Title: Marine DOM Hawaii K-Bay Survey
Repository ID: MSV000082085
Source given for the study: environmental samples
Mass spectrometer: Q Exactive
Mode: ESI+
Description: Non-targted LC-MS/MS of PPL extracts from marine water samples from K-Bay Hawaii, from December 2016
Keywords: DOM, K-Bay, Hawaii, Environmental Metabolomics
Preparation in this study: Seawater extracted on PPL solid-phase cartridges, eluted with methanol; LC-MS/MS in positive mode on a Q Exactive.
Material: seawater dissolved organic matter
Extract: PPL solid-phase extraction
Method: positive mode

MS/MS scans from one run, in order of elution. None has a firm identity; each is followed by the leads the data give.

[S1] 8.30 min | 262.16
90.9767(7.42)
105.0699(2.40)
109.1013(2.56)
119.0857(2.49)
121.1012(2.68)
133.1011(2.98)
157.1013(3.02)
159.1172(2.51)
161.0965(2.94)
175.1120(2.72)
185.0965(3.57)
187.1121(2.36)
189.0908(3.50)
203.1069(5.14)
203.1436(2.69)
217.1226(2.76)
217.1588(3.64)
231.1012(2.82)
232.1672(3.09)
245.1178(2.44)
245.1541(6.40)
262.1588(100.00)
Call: By mass alone: 157.1013 C12H13+, 109.1013 C8H13+, 105.0699 C8H9+.

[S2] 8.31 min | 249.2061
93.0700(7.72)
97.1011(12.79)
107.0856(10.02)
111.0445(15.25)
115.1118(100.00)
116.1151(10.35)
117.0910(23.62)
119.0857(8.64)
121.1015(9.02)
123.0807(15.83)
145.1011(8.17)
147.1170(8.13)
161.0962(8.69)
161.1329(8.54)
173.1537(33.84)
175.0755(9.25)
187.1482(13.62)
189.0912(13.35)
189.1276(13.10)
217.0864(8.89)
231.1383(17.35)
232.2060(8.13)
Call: Unknown.

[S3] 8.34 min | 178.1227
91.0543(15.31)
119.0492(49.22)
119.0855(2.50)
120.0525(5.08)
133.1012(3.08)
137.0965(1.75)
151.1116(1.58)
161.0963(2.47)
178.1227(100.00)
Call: By mass alone: 133.1012 C10H13+, 119.0855 C9H11+, 91.0543 C7H7+. Possible markers: 91.0543 (benzyl or tropylium).

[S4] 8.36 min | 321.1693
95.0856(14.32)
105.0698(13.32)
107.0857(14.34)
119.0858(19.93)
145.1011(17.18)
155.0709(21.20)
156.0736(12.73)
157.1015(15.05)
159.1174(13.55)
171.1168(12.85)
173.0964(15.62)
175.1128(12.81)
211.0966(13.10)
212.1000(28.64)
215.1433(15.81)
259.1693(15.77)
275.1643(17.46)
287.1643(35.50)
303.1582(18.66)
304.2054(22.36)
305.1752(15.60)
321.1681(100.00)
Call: By mass alone: 171.1168 C13H15+, 159.1174 C12H15+, 157.1015 C12H13+, 145.1011 C11H13+, 119.0858 C9H11+, 107.0857 C8H11+, 105.0698 C8H9+, 95.0856 C7H11+.

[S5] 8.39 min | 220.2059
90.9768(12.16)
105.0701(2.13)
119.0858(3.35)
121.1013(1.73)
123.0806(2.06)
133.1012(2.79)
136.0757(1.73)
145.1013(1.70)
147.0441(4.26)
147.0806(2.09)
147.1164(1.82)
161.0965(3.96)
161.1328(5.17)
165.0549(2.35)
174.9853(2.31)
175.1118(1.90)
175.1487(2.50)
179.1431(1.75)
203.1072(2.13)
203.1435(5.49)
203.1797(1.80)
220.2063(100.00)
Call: By mass alone: 161.1328 C12H17+, 147.1164 C11H15+, 133.1012 C10H13+, 121.1013 C9H13+, 119.0858 C9H11+, 105.0701 C8H9+.

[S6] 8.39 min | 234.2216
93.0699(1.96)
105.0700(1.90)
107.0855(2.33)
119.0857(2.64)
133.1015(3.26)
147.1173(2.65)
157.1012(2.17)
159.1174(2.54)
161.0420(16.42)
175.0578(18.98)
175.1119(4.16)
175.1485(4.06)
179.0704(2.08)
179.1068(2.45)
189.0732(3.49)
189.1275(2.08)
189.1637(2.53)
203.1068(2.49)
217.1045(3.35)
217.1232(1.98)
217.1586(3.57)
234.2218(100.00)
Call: By mass alone: 147.1173 C11H15+, 133.1015 C10H13+, 119.0857 C9H11+, 107.0855 C8H11+, 105.0700 C8H9+, 93.0699 C7H9+.

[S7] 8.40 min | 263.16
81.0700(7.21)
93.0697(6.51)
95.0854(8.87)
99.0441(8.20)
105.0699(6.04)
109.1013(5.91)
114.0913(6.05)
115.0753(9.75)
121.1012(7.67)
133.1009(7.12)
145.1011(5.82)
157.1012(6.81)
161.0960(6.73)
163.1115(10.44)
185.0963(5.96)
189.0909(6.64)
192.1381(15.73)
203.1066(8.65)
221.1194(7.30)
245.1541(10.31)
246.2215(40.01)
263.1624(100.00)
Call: By mass alone: 121.1012 C9H13+, 109.1013 C8H13+, 95.0854 C7H11+, 93.0697 C7H9+, 81.0700 C6H9+.

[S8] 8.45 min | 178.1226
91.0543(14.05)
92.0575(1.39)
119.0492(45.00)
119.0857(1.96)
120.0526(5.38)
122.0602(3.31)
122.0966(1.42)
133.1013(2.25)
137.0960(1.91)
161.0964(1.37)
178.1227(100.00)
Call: By mass alone: 91.0543 C7H7+. Possible markers: 91.0543 (benzyl or tropylium).

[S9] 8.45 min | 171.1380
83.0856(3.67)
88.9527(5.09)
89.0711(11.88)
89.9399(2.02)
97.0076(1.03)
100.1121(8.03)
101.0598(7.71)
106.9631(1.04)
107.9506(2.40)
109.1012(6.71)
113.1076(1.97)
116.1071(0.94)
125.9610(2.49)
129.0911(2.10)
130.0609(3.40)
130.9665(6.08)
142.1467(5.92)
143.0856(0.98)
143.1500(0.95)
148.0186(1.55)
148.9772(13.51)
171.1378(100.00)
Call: By mass alone: 113.1076 C6H13N2+, 109.1012 C8H13+, 100.1121 C6H14N+, 83.0856 C6H11+.

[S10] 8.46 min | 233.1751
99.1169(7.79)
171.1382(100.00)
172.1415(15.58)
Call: By mass alone: 99.1169 C7H15+.

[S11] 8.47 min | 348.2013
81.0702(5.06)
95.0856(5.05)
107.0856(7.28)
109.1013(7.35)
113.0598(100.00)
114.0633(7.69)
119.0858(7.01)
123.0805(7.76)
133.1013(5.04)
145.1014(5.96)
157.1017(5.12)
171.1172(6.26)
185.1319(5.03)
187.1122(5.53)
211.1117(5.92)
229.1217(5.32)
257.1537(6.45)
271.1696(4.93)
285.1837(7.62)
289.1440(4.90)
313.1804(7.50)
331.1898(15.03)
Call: By mass alone: 171.1172 C13H15+, 157.1017 C12H13+, 145.1014 C11H13+, 133.1013 C10H13+, 119.0858 C9H11+, 109.1013 C8H13+, 107.0856 C8H11+, 95.0856 C7H11+, 81.0702 C6H9+.

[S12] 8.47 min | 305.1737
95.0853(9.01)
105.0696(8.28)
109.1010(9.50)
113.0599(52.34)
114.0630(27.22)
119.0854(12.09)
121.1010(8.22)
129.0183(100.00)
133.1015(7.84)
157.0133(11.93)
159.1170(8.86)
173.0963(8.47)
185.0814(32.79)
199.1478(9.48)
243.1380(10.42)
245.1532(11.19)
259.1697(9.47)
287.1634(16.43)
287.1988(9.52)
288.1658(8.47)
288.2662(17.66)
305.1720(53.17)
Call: By mass alone: 159.1170 C12H15+, 133.1015 C10H13+, 121.1010 C9H13+, 119.0854 C9H11+, 109.1010 C8H13+, 105.0696 C8H9+, 95.0853 C7H11+.

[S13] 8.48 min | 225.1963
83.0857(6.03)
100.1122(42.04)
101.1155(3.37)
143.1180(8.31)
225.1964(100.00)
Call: By mass alone: 100.1122 C6H14N+, 83.0857 C6H11+.

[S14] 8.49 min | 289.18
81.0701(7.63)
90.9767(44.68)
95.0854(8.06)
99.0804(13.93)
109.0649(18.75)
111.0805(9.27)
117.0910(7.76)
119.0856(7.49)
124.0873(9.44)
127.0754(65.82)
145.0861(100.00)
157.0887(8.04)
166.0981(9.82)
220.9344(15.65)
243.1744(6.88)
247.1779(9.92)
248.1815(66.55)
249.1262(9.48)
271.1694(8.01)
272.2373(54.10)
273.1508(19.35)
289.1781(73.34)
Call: By mass alone: 119.0856 C9H11+, 95.0854 C7H11+, 81.0701 C6H9+.

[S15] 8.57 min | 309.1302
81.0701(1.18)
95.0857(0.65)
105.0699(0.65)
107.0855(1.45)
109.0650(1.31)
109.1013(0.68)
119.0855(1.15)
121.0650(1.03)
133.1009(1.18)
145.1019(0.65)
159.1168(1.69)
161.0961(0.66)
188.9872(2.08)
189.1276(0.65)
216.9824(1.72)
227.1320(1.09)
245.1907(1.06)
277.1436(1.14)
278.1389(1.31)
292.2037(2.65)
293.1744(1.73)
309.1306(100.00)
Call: By mass alone: 159.1168 C12H15+, 145.1019 C11H13+, 133.1009 C10H13+, 119.0855 C9H11+, 109.1013 C8H13+, 107.0855 C8H11+, 105.0699 C8H9+, 95.0857 C7H11+, 81.0701 C6H9+.

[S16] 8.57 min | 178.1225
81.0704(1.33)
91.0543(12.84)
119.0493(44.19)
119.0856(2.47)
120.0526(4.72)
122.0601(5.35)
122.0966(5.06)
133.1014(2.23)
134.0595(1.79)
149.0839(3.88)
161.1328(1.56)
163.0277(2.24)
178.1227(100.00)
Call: By mass alone: 133.1014 C10H13+, 122.0966 C8H12N+, 119.0856 C9H11+, 91.0543 C7H7+. Possible markers: 91.0543 (benzyl or tropylium).

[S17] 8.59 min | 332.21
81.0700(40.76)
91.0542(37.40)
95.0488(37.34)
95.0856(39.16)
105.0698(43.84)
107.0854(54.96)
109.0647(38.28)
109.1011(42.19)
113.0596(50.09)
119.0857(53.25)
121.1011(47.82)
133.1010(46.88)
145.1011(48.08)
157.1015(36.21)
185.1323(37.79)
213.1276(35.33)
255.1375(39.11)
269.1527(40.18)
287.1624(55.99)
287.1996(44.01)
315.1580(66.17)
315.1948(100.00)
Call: By mass alone: 157.1015 C12H13+, 145.1011 C11H13+, 133.1010 C10H13+, 121.1011 C9H13+, 119.0857 C9H11+, 109.1011 C8H13+, 107.0854 C8H11+, 105.0698 C8H9+, 95.0856 C7H11+, 91.0542 C7H7+, 81.0700 C6H9+. Possible markers: 91.0542 (benzyl or tropylium).

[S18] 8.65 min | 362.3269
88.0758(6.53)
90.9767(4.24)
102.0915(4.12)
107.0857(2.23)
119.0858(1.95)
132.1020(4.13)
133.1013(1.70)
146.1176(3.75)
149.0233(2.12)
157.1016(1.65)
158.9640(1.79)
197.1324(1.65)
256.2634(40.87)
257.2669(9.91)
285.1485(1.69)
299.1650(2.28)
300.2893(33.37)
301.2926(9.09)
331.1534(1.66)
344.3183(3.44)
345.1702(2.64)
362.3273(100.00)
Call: By mass alone: 107.0857 C8H11+, 88.0758 C4H10NO+.

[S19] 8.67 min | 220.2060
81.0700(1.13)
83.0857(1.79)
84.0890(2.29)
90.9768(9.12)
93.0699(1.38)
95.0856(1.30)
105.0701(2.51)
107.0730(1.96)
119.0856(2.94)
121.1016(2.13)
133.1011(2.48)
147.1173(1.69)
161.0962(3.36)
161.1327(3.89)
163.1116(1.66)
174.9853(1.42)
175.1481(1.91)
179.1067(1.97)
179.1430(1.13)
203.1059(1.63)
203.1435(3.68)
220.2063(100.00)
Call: By mass alone: 161.1327 C12H17+, 147.1173 C11H15+, 133.1011 C10H13+, 121.1016 C9H13+, 119.0856 C9H11+, 105.0701 C8H9+, 95.0856 C7H11+, 93.0699 C7H9+, 83.0857 C6H11+, 81.0700 C6H9+.

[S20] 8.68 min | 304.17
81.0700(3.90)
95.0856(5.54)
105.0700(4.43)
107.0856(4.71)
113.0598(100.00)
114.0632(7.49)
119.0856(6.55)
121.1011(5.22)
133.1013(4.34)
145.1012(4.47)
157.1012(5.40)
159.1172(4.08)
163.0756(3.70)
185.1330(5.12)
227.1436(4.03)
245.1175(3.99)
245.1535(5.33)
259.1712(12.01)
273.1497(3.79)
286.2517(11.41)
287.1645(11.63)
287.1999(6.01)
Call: By mass alone: 157.1012 C12H13+, 121.1011 C9H13+, 119.0856 C9H11+, 95.0856 C7H11+.

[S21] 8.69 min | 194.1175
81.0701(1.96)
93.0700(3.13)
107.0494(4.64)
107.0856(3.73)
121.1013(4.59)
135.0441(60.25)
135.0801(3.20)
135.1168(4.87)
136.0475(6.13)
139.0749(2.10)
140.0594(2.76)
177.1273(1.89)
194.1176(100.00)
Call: By mass alone: 135.1168 C10H15+, 121.1013 C9H13+, 107.0856 C8H11+, 93.0700 C7H9+. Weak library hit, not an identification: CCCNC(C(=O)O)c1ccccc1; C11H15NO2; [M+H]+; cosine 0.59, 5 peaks.

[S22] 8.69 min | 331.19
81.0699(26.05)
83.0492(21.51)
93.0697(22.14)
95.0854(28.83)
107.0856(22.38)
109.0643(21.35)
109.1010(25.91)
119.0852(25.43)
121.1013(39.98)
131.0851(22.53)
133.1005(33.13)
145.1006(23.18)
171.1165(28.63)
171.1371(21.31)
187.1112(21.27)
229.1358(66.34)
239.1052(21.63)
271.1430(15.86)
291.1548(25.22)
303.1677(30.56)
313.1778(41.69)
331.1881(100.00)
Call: By mass alone: 121.1013 C9H13+, 119.0852 C9H11+, 109.1010 C8H13+, 107.0856 C8H11+, 95.0854 C7H11+, 93.0697 C7H9+, 81.0699 C6H9+.
